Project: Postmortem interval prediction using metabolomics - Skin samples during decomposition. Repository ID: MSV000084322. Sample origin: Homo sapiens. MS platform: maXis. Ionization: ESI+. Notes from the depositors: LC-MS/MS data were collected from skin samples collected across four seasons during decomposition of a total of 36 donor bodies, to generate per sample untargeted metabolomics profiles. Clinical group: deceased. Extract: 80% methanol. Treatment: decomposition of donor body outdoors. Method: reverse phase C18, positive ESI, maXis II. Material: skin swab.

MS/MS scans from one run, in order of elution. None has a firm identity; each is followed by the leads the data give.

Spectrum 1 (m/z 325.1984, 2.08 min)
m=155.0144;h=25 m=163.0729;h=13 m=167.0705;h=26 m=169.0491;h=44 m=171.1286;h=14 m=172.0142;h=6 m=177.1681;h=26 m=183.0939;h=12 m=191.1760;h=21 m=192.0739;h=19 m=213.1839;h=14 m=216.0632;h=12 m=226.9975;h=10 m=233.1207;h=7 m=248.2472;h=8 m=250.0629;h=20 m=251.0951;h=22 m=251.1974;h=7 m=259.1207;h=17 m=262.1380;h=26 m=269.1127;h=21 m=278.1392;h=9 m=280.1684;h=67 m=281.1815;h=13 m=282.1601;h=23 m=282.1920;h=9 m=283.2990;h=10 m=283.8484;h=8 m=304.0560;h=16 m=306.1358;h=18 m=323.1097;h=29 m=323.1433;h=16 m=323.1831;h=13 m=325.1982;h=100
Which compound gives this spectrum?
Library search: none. No confident formula. Losses from the precursor: HNCO to 282.1920, C2H2O3 to 251.1974.

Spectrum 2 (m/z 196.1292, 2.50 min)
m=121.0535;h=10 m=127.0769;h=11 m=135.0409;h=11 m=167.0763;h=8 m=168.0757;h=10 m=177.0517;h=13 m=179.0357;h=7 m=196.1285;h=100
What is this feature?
Best ion formula, uncertain: C9H19NNaO2+. This ion alone may not settle the call.

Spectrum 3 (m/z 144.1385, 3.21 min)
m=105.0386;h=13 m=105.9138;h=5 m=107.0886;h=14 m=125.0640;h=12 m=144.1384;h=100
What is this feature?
Best ion formula, uncertain: C8H18NO+. A better scan would help confirm this.

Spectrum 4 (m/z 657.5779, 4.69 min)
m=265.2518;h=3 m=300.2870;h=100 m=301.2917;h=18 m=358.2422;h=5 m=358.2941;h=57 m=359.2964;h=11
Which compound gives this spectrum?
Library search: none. Formula candidates: C38H77N2O6+ (score 0.09, explains 87%).

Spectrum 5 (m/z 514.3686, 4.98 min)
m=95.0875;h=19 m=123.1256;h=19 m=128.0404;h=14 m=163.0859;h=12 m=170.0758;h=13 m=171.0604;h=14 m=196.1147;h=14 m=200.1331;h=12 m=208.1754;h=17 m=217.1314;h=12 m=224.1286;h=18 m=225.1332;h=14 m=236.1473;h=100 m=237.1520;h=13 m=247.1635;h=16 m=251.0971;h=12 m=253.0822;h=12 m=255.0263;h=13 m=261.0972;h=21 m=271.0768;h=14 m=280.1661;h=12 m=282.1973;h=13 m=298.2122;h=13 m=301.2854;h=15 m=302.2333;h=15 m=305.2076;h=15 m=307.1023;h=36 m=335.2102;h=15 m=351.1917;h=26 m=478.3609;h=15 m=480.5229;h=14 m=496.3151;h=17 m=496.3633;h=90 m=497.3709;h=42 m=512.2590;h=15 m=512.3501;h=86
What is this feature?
Best ion formula, uncertain: C28H52NO7+. A better scan would help confirm this.

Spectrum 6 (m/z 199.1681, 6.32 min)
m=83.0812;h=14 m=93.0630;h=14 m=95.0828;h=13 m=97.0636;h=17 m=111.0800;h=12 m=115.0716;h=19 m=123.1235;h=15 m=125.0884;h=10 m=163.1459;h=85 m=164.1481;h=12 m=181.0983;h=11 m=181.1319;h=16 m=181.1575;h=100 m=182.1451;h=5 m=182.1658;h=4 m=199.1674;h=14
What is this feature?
Best ion formula, uncertain: C12H23O2+. This ion alone may not settle the call.

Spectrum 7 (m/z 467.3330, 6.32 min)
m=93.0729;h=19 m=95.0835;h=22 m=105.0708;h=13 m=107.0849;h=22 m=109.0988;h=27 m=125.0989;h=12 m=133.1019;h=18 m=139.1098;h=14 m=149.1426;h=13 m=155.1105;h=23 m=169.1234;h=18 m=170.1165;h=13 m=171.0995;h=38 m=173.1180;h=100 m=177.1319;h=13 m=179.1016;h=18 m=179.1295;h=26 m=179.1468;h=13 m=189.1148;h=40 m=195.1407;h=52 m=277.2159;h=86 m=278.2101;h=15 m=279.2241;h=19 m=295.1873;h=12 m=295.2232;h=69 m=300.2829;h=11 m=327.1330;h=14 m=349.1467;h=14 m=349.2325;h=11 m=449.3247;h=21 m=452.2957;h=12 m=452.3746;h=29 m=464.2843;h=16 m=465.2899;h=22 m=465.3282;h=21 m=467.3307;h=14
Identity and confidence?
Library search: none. No confident formula. Losses from the precursor: H2O to 449.3247. Low-mass fragments fit 133.1019 C10H13+.

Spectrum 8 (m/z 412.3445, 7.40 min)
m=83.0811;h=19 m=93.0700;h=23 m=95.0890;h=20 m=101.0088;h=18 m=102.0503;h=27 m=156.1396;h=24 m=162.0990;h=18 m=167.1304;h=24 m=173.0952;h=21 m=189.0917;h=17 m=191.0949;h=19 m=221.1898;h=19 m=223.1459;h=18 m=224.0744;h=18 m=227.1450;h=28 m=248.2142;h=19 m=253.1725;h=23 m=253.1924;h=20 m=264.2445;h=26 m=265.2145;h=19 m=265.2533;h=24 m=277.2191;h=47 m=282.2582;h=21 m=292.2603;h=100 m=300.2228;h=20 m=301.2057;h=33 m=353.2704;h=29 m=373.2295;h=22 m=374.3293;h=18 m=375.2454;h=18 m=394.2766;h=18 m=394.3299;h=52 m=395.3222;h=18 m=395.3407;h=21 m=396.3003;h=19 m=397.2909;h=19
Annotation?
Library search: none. No confident formula. Losses from the precursor: NH3 to 395.3222, C3H9N to 353.2704.

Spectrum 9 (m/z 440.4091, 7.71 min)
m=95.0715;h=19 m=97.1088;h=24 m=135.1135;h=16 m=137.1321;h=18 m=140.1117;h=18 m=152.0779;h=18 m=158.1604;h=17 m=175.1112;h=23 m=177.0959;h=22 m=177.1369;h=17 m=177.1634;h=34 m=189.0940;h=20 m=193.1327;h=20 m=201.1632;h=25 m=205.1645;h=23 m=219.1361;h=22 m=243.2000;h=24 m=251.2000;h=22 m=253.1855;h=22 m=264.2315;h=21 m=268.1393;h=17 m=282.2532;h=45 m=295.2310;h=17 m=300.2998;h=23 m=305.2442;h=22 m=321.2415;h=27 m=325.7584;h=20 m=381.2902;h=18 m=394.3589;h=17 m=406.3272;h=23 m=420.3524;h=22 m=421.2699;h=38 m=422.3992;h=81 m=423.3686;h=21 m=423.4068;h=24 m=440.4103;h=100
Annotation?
Best ion formula, uncertain: C27H54NO3+.

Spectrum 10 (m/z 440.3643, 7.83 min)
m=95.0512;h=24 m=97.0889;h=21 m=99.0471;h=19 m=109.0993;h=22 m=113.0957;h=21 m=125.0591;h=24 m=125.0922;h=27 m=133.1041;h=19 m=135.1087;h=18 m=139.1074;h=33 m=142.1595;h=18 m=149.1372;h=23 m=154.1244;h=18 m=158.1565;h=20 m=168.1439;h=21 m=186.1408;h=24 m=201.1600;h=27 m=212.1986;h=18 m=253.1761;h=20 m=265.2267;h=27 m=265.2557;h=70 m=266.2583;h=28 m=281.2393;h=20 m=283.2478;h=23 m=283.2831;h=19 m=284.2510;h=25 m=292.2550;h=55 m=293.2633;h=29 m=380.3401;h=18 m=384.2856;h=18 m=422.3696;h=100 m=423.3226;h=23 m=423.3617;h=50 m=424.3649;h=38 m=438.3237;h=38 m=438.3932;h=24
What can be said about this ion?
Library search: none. No confident formula. Low-mass fragments fit 154.1244 C9H16NO+, 142.1595 C9H20N+.

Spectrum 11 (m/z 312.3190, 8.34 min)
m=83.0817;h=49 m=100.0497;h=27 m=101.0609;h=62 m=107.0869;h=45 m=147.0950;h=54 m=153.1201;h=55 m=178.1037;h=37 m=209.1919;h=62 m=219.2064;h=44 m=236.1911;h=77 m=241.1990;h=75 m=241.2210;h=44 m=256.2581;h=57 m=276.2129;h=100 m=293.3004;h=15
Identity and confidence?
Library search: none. No confident formula. Losses from the precursor: C4H8 to 256.2581. Low-mass fragments fit 107.0869 C8H11+.

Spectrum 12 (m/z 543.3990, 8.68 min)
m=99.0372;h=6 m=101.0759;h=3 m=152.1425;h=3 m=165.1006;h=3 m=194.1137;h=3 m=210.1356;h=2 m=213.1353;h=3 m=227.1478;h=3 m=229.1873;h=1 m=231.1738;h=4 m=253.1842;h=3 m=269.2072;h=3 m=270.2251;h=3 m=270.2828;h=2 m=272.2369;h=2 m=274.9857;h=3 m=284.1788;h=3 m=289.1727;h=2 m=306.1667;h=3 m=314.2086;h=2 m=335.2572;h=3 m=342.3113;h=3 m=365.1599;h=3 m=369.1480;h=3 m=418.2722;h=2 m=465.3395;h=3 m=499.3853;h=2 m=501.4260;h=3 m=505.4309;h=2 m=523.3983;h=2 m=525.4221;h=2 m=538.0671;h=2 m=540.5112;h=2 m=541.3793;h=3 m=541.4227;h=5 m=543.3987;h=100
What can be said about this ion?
Best ion formula, uncertain: C32H56NaO5+. This ion alone may not settle the call.
